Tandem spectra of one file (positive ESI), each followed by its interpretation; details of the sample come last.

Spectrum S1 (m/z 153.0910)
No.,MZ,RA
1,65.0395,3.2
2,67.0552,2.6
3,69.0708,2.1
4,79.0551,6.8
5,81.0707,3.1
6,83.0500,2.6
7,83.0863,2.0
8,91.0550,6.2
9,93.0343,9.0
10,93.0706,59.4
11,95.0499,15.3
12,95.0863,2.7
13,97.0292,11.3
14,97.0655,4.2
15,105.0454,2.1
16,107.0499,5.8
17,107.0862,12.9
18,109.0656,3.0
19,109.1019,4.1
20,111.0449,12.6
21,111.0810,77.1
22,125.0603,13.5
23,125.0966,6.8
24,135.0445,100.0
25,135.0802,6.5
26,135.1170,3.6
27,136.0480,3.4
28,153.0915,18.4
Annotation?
The ion is C9H13O2+. Retention 12.5 min.
Peak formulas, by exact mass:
- 79.0551 = C6H7+ (C3H6O2 lost)
- 91.0550 = C7H7+ (C2H6O2 lost)
- 93.0343 = C6H5O+ (C3H8O lost)
- 93.0706 = C7H9+ (C2H4O2 lost)
- 95.0499 = C6H7O+ (C3H6O lost)
- 97.0292 = C5H5O2+ (C4H8 lost)
- 97.0655 = C6H9O+ (C3H4O lost)
- 107.0499 = C7H7O+ (C2H6O lost)
- 107.0862 = C8H11+ (CH2O2 lost)
- 109.1019 = C8H13+ (CO2 lost)
- 111.0449 = C6H7O2+ (C3H6 lost)
- 111.0810 = C7H11O+ (C2H2O lost)
- 125.0603 = C7H9O2+ (C2H4 lost)
- 125.0966 = C8H13O+ (CO lost)
- 135.0802 = C9H11O+ (H2O lost)
- 153.0915 = C9H13O2+ precursor

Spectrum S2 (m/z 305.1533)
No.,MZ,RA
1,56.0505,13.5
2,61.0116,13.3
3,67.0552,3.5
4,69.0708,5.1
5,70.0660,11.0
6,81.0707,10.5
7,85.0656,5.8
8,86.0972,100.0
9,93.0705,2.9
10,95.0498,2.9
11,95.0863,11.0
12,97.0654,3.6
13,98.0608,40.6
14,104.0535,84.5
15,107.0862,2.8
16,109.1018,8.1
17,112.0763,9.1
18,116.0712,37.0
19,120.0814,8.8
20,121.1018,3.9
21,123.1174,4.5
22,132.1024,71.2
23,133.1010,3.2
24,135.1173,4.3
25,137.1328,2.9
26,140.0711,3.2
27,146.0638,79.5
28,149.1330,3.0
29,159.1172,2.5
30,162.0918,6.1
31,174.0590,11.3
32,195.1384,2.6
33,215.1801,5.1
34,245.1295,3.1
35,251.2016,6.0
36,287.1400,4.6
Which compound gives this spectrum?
Tentatively N-acetyl-methionyl-leucine, CSCCC(NC(C)=O)C(=O)NC(CC(C)C)C(=O)O or a related isomer (C13H24N2O4S, [M+H]+). Retention 12.5 min.
Peak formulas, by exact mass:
- 56.0505 = C3H6N+
- 61.0116 = C2H5S+
- 69.0708 = C5H9+
- 70.0660 = C4H8N+
- 81.0707 = C6H9+
- 85.0656 = C5H9O+
- 86.0972 = C5H12N+
- 95.0863 = C7H11+
- 98.0608 = C5H8NO+
- 104.0535 = C4H10NS+
- 109.1018 = C8H13+ (C5H12N2O4S lost)
- 112.0763 = C6H10NO+ (C7H15NO3S lost)
- 116.0712 = C5H10NO2+ (C8H15NO2S lost)
- 120.0814 = C8H10N+ (C5H15NO4S lost)
- 123.1174 = C9H15+ (C4H10N2O4S lost)
- 132.1024 = C6H14NO2+ (C7H11NO2S lost)
- 135.1173 = C10H15+ (C3H10N2O4S lost)
- 146.0638 = C6H12NOS+ (C7H13NO3 lost)
- 162.0918 = C10H12NO+ (C3H13NO3S lost)
- 174.0590 = C7H12NO2S+ (C6H13NO2 lost)
Possible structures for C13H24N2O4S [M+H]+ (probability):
- N-acetyl-methionyl-leucine, CSCCC(NC(C)=O)C(=O)NC(CC(C)C)C(=O)O, p=24%
- N-acetyl-methionyl-isoleucine, CCC(C)C(NC(=O)C(CCSC)NC(C)=O)C(=O)O, p=10%
- none of these, p=66%

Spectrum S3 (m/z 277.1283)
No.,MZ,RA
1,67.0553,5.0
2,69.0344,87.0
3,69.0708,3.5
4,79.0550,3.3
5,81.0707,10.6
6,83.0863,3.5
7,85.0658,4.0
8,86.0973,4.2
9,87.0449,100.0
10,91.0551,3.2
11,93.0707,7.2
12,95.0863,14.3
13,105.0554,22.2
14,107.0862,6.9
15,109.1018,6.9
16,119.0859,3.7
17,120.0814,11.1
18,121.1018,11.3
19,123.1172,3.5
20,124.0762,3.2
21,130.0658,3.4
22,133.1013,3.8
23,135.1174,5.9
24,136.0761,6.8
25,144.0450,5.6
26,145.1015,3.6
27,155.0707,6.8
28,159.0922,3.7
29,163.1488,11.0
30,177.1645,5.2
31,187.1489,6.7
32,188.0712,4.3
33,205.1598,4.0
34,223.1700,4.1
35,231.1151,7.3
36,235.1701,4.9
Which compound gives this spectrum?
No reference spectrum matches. Candidate ion formulas, none certain: C12H21O7+ (score 0.61, explains 70%). Top candidate: [M+H]+ of C12H20O7. Assuming C12H21O7+: main product ions: 155.0707 C8H11O3+, 135.1174 C10H15+, 121.1018 C9H13+, 109.1018 C8H13+, 107.0862 C8H11+, 105.0554 C4H9O3+, 95.0863 C7H11+, 93.0707 C7H9+, 87.0449 C4H7O2+, 81.0707 C6H9+, 69.0344 C4H5O+, 67.0553 C5H7+. Retention 12.5 min.

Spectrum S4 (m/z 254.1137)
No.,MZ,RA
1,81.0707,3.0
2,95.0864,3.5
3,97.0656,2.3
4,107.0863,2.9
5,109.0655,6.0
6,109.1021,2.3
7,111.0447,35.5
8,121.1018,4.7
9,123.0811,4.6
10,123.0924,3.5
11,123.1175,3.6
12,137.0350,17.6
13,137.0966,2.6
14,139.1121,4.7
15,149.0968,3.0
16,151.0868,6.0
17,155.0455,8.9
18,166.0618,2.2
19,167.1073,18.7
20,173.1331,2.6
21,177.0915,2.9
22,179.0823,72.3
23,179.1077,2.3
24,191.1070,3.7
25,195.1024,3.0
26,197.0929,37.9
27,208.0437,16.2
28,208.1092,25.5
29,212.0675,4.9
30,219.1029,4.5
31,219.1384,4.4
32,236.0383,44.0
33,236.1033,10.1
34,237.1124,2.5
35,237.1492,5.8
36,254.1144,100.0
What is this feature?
Tentative composition C11H16N3O4+. Retention 12.5 min.
Peak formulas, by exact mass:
- 81.0707 = C6H9+ (C5H7N3O4 lost)
- 95.0864 = C7H11+ (C4H5N3O4 lost)
- 107.0863 = C8H11+ (C3H5N3O4 lost)
- 109.0655 = C7H9O+ (C4H7N3O3 lost)
- 111.0447 = C6H7O2+ (C5H9N3O2 lost)
- 121.1018 = C9H13+ (C2H3N3O4 lost)
- 123.0811 = C8H11O+ (C3H5N3O3 lost)
- 123.0924 = C7H11N2+ (C4H5NO4 lost)
- 123.1175 = C9H15+ (C2HN3O4 lost)
- 137.0350 = C6H5N2O2+ (C5H11NO2 lost)
- 139.1121 = C9H15O+ (C2HN3O3 lost)
- 149.0968 = C10H13O+ (CH3N3O3 lost)
- 151.0868 = C8H11N2O+ (C3H5NO3 lost)
- 155.0455 = C6H7N2O3+ (C5H9NO lost)
- 167.1073 = C10H15O2+ (CHN3O2 lost)
- 179.0823 = C9H11N2O2+ (C2H5NO2 lost)
- 197.0929 = C9H13N2O3+ (C2H3NO lost)
- 208.1092 = C10H14N3O2+ (CH2O2 lost)
- 212.0675 = C8H10N3O4+ (C3H6 lost)
- 236.1033 = C11H14N3O3+ (H2O lost)
- 254.1144 = C11H16N3O4+ precursor

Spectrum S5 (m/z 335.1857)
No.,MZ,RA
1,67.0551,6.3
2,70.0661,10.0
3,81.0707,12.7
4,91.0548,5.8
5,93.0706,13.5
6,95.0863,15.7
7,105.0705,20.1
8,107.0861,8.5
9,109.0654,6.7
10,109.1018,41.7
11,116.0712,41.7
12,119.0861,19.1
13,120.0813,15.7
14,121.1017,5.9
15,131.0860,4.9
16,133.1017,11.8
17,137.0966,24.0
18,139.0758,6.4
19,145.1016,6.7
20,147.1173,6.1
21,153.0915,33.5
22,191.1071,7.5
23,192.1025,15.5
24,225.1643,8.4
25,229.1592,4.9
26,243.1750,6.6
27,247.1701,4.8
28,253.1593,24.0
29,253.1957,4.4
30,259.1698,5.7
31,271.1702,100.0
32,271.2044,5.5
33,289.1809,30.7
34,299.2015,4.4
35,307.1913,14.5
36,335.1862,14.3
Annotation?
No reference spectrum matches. No formula scored well. Neutral losses: CO to 307.1913, CH2O2 to 289.1809, CH2O2 + H2O to 271.1702. Low-mass fragments fit 147.1173 C11H15+, 145.1016 C11H13+, 133.1017 C10H13+, 121.1017 C9H13+, 120.0813 C8H10N+, 119.0861 C9H11+, 116.0712 C5H10NO2+, 109.1018 C8H13+, 109.0654 C7H9O+, 107.0861 C8H11+, 105.0705 C8H9+, 95.0863 C7H11+, 93.0706 C7H9+, 91.0548 C7H7+, 81.0707 C6H9+, 70.0661 C4H8N+, 67.0551 C5H7+. Retention 12.5 min.

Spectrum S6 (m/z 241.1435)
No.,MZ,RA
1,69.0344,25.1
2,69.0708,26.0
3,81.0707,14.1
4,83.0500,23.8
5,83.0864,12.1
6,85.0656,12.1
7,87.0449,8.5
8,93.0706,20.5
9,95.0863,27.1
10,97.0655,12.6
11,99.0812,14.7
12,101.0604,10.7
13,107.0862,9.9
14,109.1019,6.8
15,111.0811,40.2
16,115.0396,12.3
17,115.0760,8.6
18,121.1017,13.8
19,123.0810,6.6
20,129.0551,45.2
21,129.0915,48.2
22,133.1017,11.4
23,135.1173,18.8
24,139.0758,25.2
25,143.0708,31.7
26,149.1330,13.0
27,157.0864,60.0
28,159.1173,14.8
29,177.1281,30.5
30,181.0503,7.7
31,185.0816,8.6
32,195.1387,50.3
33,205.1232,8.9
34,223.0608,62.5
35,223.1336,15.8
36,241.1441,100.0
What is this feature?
Ion C13H21O4+, likely [M+H]+ of C13H20O4; structure open. Retention 12.5 min.
Peak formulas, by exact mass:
- 69.0344 = C4H5O+ (C9H16O3 lost)
- 69.0708 = C5H9+ (C8H12O4 lost)
- 81.0707 = C6H9+ (C7H12O4 lost)
- 83.0500 = C5H7O+ (C8H14O3 lost)
- 83.0864 = C6H11+ (C7H10O4 lost)
- 85.0656 = C5H9O+ (C8H12O3 lost)
- 87.0449 = C4H7O2+ (C9H14O2 lost)
- 93.0706 = C7H9+ (C6H12O4 lost)
- 95.0863 = C7H11+ (C6H10O4 lost)
- 97.0655 = C6H9O+ (C7H12O3 lost)
- 99.0812 = C6H11O+ (C7H10O3 lost)
- 101.0604 = C5H9O2+ (C8H12O2 lost)
- 107.0862 = C8H11+ (C5H10O4 lost)
- 109.1019 = C8H13+ (C5H8O4 lost)
- 111.0811 = C7H11O+ (C6H10O3 lost)
- 115.0396 = C5H7O3+ (C8H14O lost)
- 115.0760 = C6H11O2+ (C7H10O2 lost)
- 121.1017 = C9H13+ (C4H8O4 lost)
- 123.0810 = C8H11O+ (C5H10O3 lost)
- 129.0551 = C6H9O3+ (C7H12O lost)
- 129.0915 = C7H13O2+ (C6H8O2 lost)
- 133.1017 = C10H13+ (C3H8O4 lost)
- 135.1173 = C10H15+ (C3H6O4 lost)
- 139.0758 = C8H11O2+ (C5H10O2 lost)
- 143.0708 = C7H11O3+ (C6H10O lost)
- 149.1330 = C11H17+ (C2H4O4 lost)
- 157.0864 = C8H13O3+ (C5H8O lost)
- 159.1173 = C12H15+ (CH6O4 lost)
- 177.1281 = C12H17O+ (CH2O2 + H2O lost)
- 185.0816 = C9H13O4+ (C4H8 lost)
- 195.1387 = C12H19O2+ (CH2O2 lost)
- 205.1232 = C13H17O2+ (2 H2O lost)
- 223.1336 = C13H19O3+ (H2O lost)
- 241.1441 = C13H21O4+ precursor

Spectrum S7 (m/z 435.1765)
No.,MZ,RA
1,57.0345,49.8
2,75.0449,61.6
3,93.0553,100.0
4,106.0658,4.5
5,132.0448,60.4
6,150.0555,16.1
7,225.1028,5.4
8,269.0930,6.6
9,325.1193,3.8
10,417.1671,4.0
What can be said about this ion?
Tentative composition C21H27N2O8+. Retention 12.6 min.
Peak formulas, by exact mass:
- 57.0345 = C3H5O+
- 75.0449 = C3H7O2+
- 93.0553 = C3H9O3+
- 106.0658 = C7H8N+
- 132.0448 = C8H6NO+
- 150.0555 = C8H8NO2+
- 225.1028 = C14H13N2O+
- 269.0930 = C15H13N2O3+ (C6H14O5 lost)
- 417.1671 = C21H25N2O7+ (H2O lost)
Possible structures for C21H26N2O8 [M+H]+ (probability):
- O=C(Nc1ccc(Cc2ccc(NC(=O)OCC(O)CO)cc2)cc1)OCC(O)CO (in silico), p=18%
- none of these, p=82%

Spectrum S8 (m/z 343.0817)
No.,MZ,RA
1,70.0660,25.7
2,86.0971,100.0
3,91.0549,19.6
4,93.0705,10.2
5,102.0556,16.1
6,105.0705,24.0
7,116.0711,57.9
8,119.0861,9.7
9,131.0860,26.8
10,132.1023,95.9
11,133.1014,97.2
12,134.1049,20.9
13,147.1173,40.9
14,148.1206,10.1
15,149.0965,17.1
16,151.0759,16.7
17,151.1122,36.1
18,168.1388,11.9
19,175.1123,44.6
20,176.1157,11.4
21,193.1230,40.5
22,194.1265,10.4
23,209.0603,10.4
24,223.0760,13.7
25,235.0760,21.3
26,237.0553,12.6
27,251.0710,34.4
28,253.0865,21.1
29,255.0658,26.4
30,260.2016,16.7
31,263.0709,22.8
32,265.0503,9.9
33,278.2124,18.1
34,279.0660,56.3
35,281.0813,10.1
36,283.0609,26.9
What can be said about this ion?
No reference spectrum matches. No formula scored well. Neutral losses: C2H4O2 to 283.0609, CH2O2 + H2O to 279.0660. Low-mass fragments fit 133.1014 C10H13+, 131.0860 C10H11+, 119.0861 C9H11+, 116.0711 C5H10NO2+, 105.0705 C8H9+, 102.0556 C4H8NO2+, 93.0705 C7H9+, 91.0549 C7H7+, 86.0971 C5H12N+, 70.0660 C4H8N+. Retention 12.6 min.

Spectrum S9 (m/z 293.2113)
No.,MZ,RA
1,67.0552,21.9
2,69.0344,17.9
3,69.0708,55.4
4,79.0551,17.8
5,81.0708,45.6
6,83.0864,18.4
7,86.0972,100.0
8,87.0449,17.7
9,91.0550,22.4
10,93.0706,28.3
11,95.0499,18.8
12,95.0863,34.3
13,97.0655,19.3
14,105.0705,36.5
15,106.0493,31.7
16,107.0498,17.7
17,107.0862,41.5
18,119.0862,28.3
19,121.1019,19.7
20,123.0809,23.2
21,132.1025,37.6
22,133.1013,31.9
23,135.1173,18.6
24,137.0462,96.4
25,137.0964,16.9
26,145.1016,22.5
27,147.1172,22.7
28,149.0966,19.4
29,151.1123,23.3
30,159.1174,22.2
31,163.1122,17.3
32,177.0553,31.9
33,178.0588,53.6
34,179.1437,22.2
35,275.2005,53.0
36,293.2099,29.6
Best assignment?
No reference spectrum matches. No formula scored well. Neutral losses: H2O to 275.2005. Low-mass fragments fit 159.1174 C12H15+, 147.1172 C11H15+, 145.1016 C11H13+, 135.1173 C10H15+, 133.1013 C10H13+, 123.0809 C8H11O+, 121.1019 C9H13+, 119.0862 C9H11+, 107.0862 C8H11+, 107.0498 C7H7O+, 105.0705 C8H9+, 97.0655 C6H9O+, 95.0863 C7H11+, 95.0499 C6H7O+, 93.0706 C7H9+, 91.0550 C7H7+, 87.0449 C4H7O2+, 86.0972 C5H12N+, 83.0864 C6H11+, 81.0708 C6H9+, 79.0551 C6H7+, 69.0708 C5H9+, 69.0344 C4H5O+, 67.0552 C5H7+. Retention 12.5 min.

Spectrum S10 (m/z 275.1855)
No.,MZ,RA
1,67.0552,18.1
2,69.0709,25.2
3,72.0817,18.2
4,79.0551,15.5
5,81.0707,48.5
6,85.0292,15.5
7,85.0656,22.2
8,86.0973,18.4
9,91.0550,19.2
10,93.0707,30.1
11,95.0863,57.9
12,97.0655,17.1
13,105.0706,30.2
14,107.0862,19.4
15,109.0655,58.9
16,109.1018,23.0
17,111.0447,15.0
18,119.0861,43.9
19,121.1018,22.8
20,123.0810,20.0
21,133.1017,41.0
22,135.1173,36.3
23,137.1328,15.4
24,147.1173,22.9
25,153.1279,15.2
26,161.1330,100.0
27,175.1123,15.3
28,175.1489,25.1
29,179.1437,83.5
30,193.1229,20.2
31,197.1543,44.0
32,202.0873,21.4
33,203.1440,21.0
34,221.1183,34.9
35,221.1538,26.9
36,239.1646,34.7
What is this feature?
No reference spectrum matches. No formula scored well. Neutral losses: 2 H2O to 239.1646, 3 H2O to 221.1538. Low-mass fragments fit 137.1328 C10H17+, 109.1018 C8H13+, 107.0862 C8H11+, 105.0706 C8H9+, 97.0655 C6H9O+, 95.0863 C7H11+, 93.0707 C7H9+, 91.0550 C7H7+, 86.0973 C5H12N+, 85.0656 C5H9O+, 85.0292 C4H5O2+, 81.0707 C6H9+, 79.0551 C6H7+, 72.0817 C4H10N+, 69.0709 C5H9+, 67.0552 C5H7+. Retention 12.4 min.

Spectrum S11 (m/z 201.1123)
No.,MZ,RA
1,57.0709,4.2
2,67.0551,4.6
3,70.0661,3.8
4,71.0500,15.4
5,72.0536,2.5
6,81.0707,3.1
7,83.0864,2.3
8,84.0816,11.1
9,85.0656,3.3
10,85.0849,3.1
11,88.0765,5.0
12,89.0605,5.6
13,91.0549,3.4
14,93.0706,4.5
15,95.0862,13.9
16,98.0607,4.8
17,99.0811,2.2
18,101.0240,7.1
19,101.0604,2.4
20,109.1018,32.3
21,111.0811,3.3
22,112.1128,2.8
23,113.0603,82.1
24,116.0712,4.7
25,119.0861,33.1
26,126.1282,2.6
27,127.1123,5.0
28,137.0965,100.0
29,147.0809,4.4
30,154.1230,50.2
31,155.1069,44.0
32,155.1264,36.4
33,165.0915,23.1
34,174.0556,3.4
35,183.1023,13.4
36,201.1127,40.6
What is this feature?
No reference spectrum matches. No formula scored well. Neutral losses: H2O to 183.1023, 2 H2O to 165.0915, CH2O2 to 155.1069, CH2O2 + H2O to 137.0965. Low-mass fragments fit 113.0603 C6H9O2+, 109.1018 C8H13+, 101.0240 C4H5O3+, 95.0862 C7H11+, 89.0605 C4H9O2+, 84.0816 C5H10N+, 71.0500 C4H7O+. Retention 12.6 min.

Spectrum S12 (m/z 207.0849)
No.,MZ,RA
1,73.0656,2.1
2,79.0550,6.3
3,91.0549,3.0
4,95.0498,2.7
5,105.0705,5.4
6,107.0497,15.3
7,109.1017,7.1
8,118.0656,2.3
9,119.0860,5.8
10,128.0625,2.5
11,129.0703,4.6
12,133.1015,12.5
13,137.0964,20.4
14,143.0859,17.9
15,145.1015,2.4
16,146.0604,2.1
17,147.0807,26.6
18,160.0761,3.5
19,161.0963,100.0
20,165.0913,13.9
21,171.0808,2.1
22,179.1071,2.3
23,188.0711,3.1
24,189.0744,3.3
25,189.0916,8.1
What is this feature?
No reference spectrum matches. Candidate ion formulas, none certain: C12H15OS+ (score 0.72, explains 84%). Assuming C12H15OS+: peaks explained: 161.0963 C11H13O+, 147.0807 C10H11O+, 143.0859 C11H11+, 137.0964 C9H13O+, 133.1015 C10H13+, 129.0703 C10H9+, 119.0860 C9H11+, 109.1017 C8H13+, 107.0497 C7H7O+, 105.0705 C8H9+, 79.0550 C6H7+. Retention 12.4 min.

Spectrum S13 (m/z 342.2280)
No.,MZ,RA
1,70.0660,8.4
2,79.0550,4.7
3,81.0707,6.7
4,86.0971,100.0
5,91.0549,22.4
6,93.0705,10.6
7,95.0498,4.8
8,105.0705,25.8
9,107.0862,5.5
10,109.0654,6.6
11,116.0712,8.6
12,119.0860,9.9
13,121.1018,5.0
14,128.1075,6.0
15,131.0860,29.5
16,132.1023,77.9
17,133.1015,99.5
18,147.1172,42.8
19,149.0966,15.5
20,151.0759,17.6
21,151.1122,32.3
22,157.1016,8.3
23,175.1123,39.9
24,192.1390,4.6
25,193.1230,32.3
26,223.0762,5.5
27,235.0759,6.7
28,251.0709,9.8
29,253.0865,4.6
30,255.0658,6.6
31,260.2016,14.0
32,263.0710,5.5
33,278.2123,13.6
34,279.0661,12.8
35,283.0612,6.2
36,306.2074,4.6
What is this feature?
Ion C18H32NO5+, likely [M+H]+ of C18H31NO5; structure open. Likely class: Carboxylic acids and derivatives. Retention 12.6 min.
Peak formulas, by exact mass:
- 70.0660 = C4H8N+
- 79.0550 = C6H7+
- 81.0707 = C6H9+
- 86.0971 = C5H12N+
- 91.0549 = C7H7+
- 93.0705 = C7H9+
- 95.0498 = C6H7O+
- 105.0705 = C8H9+
- 107.0862 = C8H11+
- 109.0654 = C7H9O+
- 116.0712 = C5H10NO2+
- 119.0860 = C9H11+
- 121.1018 = C9H13+
- 128.1075 = C7H14NO+
- 131.0860 = C10H11+
- 132.1023 = C6H14NO2+
- 133.1015 = C10H13+
- 147.1172 = C11H15+ (C7H17NO5 lost)
- 149.0966 = C10H13O+ (C8H19NO4 lost)
- 151.0759 = C9H11O2+ (C9H21NO3 lost)
- 151.1122 = C10H15O+ (C8H17NO4 lost)
- 157.1016 = C12H13+ (C6H19NO5 lost)
- 175.1123 = C12H15O+ (C6H17NO4 lost)
- 192.1390 = C12H18NO+ (C6H14O4 lost)
- 193.1230 = C12H17O2+ (C6H15NO3 lost)
- 260.2016 = C17H26NO+ (CH6O4 lost)
- 278.2123 = C17H28NO2+ (CH2O2 + H2O lost)
- 306.2074 = C18H28NO3+ (2 H2O lost)

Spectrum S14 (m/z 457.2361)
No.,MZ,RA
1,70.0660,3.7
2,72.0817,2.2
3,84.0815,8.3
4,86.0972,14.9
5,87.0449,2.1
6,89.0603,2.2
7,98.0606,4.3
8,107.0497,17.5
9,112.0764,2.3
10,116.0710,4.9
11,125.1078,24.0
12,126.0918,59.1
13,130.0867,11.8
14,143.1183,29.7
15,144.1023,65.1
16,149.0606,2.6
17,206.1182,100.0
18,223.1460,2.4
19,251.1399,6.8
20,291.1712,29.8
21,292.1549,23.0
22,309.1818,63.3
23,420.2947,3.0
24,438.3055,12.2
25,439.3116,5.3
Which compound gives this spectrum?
Tentative composition C25H33N2O6+. Retention 12.6 min.
Peak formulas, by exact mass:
- 84.0815 = C5H10N+
- 86.0972 = C5H12N+
- 98.0606 = C5H8NO+
- 107.0497 = C7H7O+
- 116.0710 = C5H10NO2+
- 125.1078 = C7H13N2+
- 126.0918 = C7H12NO+
- 130.0867 = C6H12NO2+
- 143.1183 = C7H15N2O+
- 144.1023 = C7H14NO2+
- 206.1182 = C12H16NO2+
- 251.1399 = C13H19N2O3+
- 291.1712 = C16H23N2O3+ (C9H10O3 lost)
- 292.1549 = C16H22NO4+ (C9H11NO2 lost)
- 309.1818 = C16H25N2O4+ (C9H8O2 lost)
Possible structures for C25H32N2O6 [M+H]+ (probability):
- O=C(O)CCCN(CCCNC(=O)CCc1ccc(O)cc1)C(=O)CCc1ccc(O)cc1 (in silico), p=12%
- none of these, p=88%

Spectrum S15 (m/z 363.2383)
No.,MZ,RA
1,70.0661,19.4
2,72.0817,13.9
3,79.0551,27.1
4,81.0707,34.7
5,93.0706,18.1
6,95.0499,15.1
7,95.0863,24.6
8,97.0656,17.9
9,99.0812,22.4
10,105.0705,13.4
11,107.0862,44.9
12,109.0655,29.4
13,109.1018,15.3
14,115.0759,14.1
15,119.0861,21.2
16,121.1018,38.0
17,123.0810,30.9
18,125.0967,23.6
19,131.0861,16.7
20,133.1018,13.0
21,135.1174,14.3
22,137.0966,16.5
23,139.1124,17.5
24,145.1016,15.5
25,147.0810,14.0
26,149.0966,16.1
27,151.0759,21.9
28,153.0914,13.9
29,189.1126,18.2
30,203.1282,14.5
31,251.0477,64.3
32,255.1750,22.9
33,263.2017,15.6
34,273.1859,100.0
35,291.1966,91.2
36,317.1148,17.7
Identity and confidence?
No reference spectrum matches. No formula scored well. Low-mass fragments fit 145.1016 C11H13+, 139.1124 C9H15O+, 135.1174 C10H15+, 133.1018 C10H13+, 131.0861 C10H11+, 125.0967 C8H13O+, 123.0810 C8H11O+, 121.1018 C9H13+, 119.0861 C9H11+, 115.0759 C6H11O2+, 109.1018 C8H13+, 109.0655 C7H9O+, 107.0862 C8H11+, 105.0705 C8H9+, 99.0812 C6H11O+, 97.0656 C6H9O+, 95.0863 C7H11+, 95.0499 C6H7O+, 93.0706 C7H9+, 81.0707 C6H9+, 79.0551 C6H7+, 72.0817 C4H10N+, 70.0661 C4H8N+. Retention 12.5 min.

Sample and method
Source: Mus musculus
Mass spectrometer: Q-Exactive
Study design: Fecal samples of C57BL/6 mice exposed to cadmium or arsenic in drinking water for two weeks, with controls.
Time: 2 weeks exposure
Material: feces
Method: nanoLC Q-Exactive positive DDA
Medium: drinking water
Strain: C57BL/6
Title: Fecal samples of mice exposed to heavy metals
